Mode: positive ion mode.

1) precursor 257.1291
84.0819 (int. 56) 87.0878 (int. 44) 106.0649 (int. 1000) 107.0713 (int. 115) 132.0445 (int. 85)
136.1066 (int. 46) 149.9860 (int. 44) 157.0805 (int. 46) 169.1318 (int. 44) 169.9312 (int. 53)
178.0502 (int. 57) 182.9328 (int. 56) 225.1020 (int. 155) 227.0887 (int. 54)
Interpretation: Ion formula probably C15H17N2O2+. tR 170 s.
Assigned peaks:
  225.1020 = C14H13N2O+ loss of CH4O
  132.0445 = C8H6NO+
  106.0649 = C7H8N+

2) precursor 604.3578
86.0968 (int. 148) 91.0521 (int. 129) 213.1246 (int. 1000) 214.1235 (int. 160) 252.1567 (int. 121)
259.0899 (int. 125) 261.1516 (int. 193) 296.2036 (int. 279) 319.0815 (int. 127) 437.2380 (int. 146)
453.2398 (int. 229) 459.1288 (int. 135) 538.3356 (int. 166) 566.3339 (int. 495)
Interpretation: Fragments with one fitting formula: 86.0968 C5H12N+. tR 178 s.

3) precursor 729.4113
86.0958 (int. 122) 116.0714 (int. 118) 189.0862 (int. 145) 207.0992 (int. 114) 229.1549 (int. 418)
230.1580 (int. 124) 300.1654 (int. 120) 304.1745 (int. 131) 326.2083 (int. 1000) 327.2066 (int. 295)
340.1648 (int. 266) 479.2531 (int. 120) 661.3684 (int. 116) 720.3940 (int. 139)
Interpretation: Fragments with one fitting formula: 116.0714 C5H10NO2+, 86.0958 C5H12N+. tR 179 s.

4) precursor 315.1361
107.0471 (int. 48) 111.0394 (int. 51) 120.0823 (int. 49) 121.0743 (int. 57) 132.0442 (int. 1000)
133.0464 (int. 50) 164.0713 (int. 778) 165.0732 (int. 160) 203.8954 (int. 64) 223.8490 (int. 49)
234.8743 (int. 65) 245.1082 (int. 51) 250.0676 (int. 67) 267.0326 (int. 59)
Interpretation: C17H19N2O4+; most likely C17H18N2O4 as [M+H]+. No structure assigned. A better scan would help confirm this. tR 286 s.
Assigned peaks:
  164.0713 = C9H10NO2+
  132.0442 = C8H6NO+

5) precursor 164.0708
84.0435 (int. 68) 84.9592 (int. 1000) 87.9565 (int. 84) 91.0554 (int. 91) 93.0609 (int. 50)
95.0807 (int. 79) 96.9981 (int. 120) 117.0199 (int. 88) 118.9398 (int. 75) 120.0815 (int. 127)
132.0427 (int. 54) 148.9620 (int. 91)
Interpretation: Mass differences fit CO2 to 120.0815. Fragments with one fitting formula: 120.0815 C8H10N+, 84.0435 C4H6NO+. tR 288 s.

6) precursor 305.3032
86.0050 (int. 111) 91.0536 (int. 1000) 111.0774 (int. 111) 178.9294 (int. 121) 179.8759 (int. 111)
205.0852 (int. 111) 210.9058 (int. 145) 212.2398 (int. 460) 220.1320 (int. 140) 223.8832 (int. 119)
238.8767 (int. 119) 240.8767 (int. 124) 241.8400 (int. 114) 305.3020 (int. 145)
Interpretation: Ion formula probably C21H38N+. The selected precursor is its M+1 isotope peak. tR 339 s.

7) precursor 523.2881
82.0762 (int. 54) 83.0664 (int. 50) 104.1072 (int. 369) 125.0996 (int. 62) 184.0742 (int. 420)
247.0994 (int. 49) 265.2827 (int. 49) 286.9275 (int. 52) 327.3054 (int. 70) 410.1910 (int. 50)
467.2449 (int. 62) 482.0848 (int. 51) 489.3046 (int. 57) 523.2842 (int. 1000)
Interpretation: Fragments with one fitting formula: 104.1072 C5H14NO+. Possible markers: 104.1072 (choline). tR 400 s.

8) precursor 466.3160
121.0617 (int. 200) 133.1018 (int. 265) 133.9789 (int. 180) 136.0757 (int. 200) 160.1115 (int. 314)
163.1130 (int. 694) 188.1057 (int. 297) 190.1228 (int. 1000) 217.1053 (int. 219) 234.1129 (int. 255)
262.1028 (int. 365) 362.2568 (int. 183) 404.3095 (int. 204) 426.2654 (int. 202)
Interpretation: Ion formula probably C26H44NO6+. tR 414 s.

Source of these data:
Species: Bacteroides stercoris
Acquired on: maXis
Extract: methanol
Strain: Bacteroides stercoris CC31F
Method: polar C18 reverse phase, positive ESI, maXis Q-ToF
Time: 72 h anaerobic incubation
Medium: fecal culture medium with bile salts
Material: bacterial culture
Title: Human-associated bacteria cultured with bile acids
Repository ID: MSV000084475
